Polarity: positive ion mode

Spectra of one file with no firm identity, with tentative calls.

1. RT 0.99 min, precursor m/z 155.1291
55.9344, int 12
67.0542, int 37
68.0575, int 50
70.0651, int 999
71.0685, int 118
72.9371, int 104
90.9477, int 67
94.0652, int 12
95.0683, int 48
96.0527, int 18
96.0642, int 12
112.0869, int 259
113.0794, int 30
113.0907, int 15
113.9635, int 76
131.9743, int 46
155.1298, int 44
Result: Ion C7H15N4+, likely [M+H]+ of C7H14N4; structure open. Confidence 0.87.
Peaks: 70.0651 C4H8N+ (C3H7N3 lost) | 112.0869 C5H10N3+ (C2H5N lost) | 155.1298 C7H15N4+ (precursor)

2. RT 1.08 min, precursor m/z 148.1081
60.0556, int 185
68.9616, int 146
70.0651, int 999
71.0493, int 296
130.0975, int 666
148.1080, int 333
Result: Likely 2-(4,4-dihydroxybutyl)guanidine, NC(N)=NCCCC(O)O (C5H13N3O2, [M+H]+). Likely class: Organonitrogen compounds. Confidence 0.71.
Peaks: 70.0651 C4H8N+ (CH6N2O2 lost) | 71.0493 C4H7O+ (CH7N3O lost) | 130.0975 C5H12N3O+ (H2O lost) | 148.1080 C5H14N3O2+ (precursor)
Candidates for C5H13N3O2 [M+H]+, with the chance of each: 2-(4,4-dihydroxybutyl)guanidine, NC(N)=NCCCC(O)O, p=0.71 | other, p=0.29

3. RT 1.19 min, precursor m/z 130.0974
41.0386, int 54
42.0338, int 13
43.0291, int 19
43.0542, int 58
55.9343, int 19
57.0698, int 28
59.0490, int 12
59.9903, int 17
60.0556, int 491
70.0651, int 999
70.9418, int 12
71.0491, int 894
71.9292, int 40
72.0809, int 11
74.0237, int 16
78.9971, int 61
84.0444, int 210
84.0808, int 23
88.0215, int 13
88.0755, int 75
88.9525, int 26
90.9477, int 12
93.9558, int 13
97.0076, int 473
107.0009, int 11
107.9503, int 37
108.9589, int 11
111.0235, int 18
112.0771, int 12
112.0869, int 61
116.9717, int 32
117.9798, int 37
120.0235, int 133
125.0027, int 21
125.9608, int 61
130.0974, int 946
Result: Ion formula probably C5H12N3O+. The call may need more than this one scan. Confidence 0.84.
Peaks: 41.0386 C3H5+ (C2H7N3O lost) | 43.0542 C3H7+ (C2H5N3O lost) | 70.0651 C4H8N+ (CH4N2O lost) | 71.0491 C4H7O+ (CH5N3 lost) | 84.0444 C4H6NO+ (CH6N2 lost) | 88.0755 C4H10NO+ (CH2N2 lost) | 112.0869 C5H10N3+ (H2O lost) | 130.0974 C5H12N3O+ (precursor)
Candidates, with the chance of each: 4-guanidinobutanal, N=C(N)NCCCC=O as [M+H]+, p=0.25 | 1-(diaminomethylidene)pyrrolidin-1-ium-2-ol, NC(N)=[N+]1CCCC1O as [M+H]+, p=0.08 | other, p=0.67

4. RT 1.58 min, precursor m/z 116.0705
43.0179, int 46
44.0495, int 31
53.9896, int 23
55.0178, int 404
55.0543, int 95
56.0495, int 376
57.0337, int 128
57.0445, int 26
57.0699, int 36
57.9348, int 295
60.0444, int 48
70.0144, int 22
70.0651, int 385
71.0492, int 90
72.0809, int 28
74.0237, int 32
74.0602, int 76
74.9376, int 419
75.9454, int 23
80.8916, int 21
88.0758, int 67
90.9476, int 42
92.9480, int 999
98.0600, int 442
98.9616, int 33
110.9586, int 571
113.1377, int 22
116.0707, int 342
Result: Ion C5H10NO2+, likely [M+H]+ of C5H9NO2; structure open.

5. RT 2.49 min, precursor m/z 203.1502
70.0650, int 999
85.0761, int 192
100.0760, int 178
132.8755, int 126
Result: Ion C8H19N4O2+, likely [M+H]+ of C8H18N4O2; structure open. Confidence 0.77.
Peaks: 70.0650 C4H8N+ | 85.0761 C4H9N2+ | 100.0760 C5H10NO+
Candidates for C8H18N4O2 [M+H]+, with the chance of each: Arginine ethyl ester, CCOC(=O)C(N)CCCNC(=N)N, p=0.24 | other, p=0.76

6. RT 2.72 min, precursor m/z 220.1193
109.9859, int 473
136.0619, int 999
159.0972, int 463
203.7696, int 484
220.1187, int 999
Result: Ion formula probably C10H14N5O+.

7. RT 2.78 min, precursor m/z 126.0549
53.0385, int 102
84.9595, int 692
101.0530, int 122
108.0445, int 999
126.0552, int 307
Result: Ion C6H8NO2+, likely [M+H]+ of C6H7NO2; structure open. Confidence 0.89.
Peaks: 53.0385 C4H5+ (C2H3NO2 lost) | 108.0445 C6H6NO+ (H2O lost) | 126.0552 C6H8NO2+ (precursor)
Candidates for C6H7NO2 [M+H]+, with the chance of each: 6-(hydroxymethyl)pyridin-3-ol, OCc1ccc(O)cn1, p=0.27 | other, p=0.73

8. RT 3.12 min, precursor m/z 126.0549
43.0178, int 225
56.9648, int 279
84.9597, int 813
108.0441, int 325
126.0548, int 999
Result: Ion C6H8NO2+, likely [M+H]+ of C6H7NO2; structure open.

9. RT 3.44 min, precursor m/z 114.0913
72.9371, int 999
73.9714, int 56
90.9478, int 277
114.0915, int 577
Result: Ion formula C6H12NO+; adduct and structure open. Some main peaks are unassigned, so the spectrum may be mixed.

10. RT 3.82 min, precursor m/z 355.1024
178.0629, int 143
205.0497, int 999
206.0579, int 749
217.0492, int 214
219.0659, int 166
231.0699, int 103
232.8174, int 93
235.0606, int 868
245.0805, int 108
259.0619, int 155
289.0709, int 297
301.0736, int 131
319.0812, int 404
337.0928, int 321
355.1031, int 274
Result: Tentatively Biflorin, Cc1cc(=O)c2c(O)c(C3OC(CO)C(O)C(O)C3O)c(O)cc2o1 or a related isomer (C16H18O9, [M+H]+). Confidence 0.52.
Peaks: 178.0629 C10H10O3+• | 205.0497 C11H9O4+ | 206.0579 C11H10O4+• | 217.0492 C12H9O4+ | 219.0659 C12H11O4+ | 235.0606 C12H11O5+ | 245.0805 C14H13O4+ | 289.0709 C15H13O6+ (CH6O3 lost) | 319.0812 C16H15O7+ (2 H2O lost) | 337.0928 C16H17O8+ (H2O lost) | 355.1031 C16H19O9+ (precursor)
Candidates for C16H18O9 [M+H]+, with the chance of each: Biflorin, Cc1cc(=O)c2c(O)c(C3OC(CO)C(O)C(O)C3O)c(O)cc2o1, p=0.37 | Isobiflorin, Cc1cc(=O)c2c(O)cc(O)c(C3OC(CO)C(O)C(O)C3O)c2o1, p=0.21 | other, p=0.42

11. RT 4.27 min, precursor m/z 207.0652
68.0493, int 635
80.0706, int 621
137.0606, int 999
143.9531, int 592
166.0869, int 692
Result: Ion formula probably C11H11O4+. Some main peaks are unassigned, so the spectrum may be mixed.

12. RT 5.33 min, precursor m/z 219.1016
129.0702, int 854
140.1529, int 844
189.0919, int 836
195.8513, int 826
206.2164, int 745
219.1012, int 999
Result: Ion formula probably C13H15O3+.

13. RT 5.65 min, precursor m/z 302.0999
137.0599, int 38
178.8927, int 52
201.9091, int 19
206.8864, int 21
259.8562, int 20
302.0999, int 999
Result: Ion formula C14H17NNaO5+; adduct and structure open. Another ion of the same compound would help confirm this.

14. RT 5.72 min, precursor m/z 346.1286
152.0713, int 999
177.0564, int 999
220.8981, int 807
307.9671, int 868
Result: Ion C18H20NO6+, likely [M+H]+ of C18H19NO6; structure open. Likely class: Cinnamic acids and derivatives. A better scan would help confirm this. Confidence 0.92.
Peaks: 152.0713 C8H10NO2+ | 177.0564 C13H7N+•
Candidates for C18H19NO6 [M+H]+, with the chance of each: COc1cc(C=CC(=O)OCc2cnc(C)c(O)c2CO)ccc1O (in silico), p=0.08 | COc1cc(C=CC(=O)OCc2c(CO)cnc(C)c2O)ccc1O (in silico), p=0.03 | other, p=0.89

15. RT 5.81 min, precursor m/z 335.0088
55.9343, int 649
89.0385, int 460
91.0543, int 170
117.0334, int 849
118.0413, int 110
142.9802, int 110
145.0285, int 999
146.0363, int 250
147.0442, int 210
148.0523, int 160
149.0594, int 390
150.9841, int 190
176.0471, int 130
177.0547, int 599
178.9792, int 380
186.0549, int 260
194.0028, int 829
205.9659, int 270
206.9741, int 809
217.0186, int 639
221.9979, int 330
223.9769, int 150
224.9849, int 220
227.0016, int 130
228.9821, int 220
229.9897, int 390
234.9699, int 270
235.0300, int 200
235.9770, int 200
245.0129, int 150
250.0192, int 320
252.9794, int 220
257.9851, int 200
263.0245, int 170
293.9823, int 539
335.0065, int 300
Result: Losses from the precursor: C5H7NO3 to 205.9659. Low-mass fragments fit 91.0543 C7H7+, 89.0385 C7H5+. No confident formula. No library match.

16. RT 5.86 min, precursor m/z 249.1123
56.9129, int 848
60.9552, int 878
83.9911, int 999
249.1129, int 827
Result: Ion formula C14H17O4+; adduct and structure open. A better scan would help confirm this. Some main peaks are unassigned, so the spectrum may be mixed.
